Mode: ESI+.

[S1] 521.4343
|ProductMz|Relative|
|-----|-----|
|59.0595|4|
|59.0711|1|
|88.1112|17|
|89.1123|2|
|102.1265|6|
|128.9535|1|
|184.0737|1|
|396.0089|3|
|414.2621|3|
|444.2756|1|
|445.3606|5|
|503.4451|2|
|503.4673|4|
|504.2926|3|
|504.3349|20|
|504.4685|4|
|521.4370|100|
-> By mass alone: 102.1265 C6H16N+, 88.1112 C5H14N+, 59.0595 C2H7N2+. Retention time: 5.0 min.

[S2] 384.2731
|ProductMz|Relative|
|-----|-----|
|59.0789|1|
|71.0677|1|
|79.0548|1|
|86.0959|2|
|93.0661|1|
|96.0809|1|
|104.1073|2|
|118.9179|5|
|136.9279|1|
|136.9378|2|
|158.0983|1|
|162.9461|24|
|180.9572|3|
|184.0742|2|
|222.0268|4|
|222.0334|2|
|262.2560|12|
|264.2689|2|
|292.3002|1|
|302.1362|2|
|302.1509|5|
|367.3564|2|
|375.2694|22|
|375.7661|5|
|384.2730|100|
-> By mass alone: 104.1073 C5H14NO+, 86.0959 C5H12N+. Retention time: 6.0 min.

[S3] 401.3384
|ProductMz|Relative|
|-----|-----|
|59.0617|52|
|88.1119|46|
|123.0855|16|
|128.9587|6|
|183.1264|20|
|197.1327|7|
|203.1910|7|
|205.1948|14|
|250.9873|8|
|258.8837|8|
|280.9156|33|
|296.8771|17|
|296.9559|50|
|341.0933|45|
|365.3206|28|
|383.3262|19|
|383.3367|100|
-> Losses from the precursor: H2O to 383.3262. By mass alone: 88.1119 C5H14N+. Retention time: 3.8 min.

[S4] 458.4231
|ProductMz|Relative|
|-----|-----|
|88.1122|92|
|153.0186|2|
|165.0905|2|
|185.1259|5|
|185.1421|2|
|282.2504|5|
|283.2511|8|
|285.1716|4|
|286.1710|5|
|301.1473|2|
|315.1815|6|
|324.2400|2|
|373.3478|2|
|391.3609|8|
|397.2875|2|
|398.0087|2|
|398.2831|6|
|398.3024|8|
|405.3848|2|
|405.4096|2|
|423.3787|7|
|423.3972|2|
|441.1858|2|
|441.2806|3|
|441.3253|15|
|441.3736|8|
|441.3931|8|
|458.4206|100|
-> By mass alone: 88.1122 C5H14N+. Formula candidates: C27H56NO4+ (32% of fragment height). Retention time: 4.2 min.

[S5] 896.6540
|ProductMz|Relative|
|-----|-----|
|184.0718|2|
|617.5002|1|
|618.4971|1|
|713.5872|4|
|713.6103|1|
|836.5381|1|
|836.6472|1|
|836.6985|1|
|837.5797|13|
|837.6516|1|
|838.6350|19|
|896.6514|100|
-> The ion is C52H92NNaO7P+. Retention time: 7.5 min.

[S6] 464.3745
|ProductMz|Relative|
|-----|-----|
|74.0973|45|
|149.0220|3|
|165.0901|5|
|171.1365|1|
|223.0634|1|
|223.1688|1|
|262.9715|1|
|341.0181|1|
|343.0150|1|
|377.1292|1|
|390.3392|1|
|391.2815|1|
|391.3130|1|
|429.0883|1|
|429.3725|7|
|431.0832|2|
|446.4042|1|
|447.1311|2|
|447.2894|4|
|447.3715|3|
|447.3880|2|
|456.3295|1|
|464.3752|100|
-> Formula candidates: C28H50NO4+ (52% of fragment height). Assuming C28H50NO4+: assigned ions: 165.0901 C10H13O2+, 149.0220 C8H5O3+, 74.0973 C4H12N+. Retention time: 3.8 min.

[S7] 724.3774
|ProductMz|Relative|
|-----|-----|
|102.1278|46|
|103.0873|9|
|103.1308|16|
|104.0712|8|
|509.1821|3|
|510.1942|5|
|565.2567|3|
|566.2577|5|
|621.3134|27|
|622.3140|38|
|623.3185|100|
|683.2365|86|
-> By mass alone: 104.0712 C4H10NO2+, 103.0873 C4H11N2O+, 102.1278 C6H16N+. Retention time: 4.7 min.

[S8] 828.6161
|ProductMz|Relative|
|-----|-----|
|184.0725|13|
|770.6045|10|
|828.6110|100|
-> Ion formula probably C44H88NNaO9P+. Another ion of the same compound would help confirm this. Confidence 0.76. Retention time: 6.8 min.

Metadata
Source: Homo sapiens
Neuropathy: no neuropathy
Clinical group: Diabetic
Method: reversed-phase LC-MS QTOF positive mode
Material: plasma
Project: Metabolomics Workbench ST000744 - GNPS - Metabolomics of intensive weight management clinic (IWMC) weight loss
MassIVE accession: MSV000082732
